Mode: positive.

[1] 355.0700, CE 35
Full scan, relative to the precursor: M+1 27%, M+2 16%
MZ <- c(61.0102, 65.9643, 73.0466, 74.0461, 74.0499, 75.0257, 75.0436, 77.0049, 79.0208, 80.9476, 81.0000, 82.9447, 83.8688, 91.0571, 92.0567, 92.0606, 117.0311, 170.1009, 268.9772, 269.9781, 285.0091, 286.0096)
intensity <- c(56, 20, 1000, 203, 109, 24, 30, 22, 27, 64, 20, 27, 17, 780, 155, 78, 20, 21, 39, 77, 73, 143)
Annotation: Reads as siloxane background ion. A better scan would help confirm this. Estimated probability 0.93. RT = 79 s

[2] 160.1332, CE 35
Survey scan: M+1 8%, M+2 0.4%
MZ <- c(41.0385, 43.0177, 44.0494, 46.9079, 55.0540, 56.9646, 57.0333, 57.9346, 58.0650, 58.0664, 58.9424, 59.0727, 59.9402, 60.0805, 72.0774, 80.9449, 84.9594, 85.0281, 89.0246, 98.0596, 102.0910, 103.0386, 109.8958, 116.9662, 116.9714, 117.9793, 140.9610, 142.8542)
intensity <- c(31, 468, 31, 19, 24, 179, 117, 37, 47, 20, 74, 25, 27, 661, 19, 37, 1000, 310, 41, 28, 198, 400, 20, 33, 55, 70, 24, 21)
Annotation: C8H18NO2+; most likely C8H18NO2 as [M]+. No structure assigned. Estimated probability 0.78. RT = 80 s.
Ranked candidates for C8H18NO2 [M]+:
  0.49 (2-hydroxy-4-oxopentyl)-trimethylazanium, CC(=O)CC(O)C[N+](C)(C)C
  0.51 none of these
Peak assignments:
  43.0177: C2H3O+
  57.0333: C3H5O+
  58.0650: C3H8N+
  60.0805: C3H10N+
  85.0281: C4H5O2+ (C4H13N lost)
  102.0910: C5H12NO+ (C3H6O lost)

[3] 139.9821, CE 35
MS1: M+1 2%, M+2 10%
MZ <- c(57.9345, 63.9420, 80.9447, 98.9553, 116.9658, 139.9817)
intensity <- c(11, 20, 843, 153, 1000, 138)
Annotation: Reads as inorganic or metal-containing ion. Estimated probability 0.80. RT = 81 s

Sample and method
Source: Homo sapiens
Instrument: Thermo Orbitrap Fusion Lumos Tribrid
Clinical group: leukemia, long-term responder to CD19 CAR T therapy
Time: day 28 after CAR T infusion
Material: bone marrow serum
Treatment: CD19 CAR T cell therapy
Method: reversed-phase positive
Sample: outcome: Long-term responders
Study: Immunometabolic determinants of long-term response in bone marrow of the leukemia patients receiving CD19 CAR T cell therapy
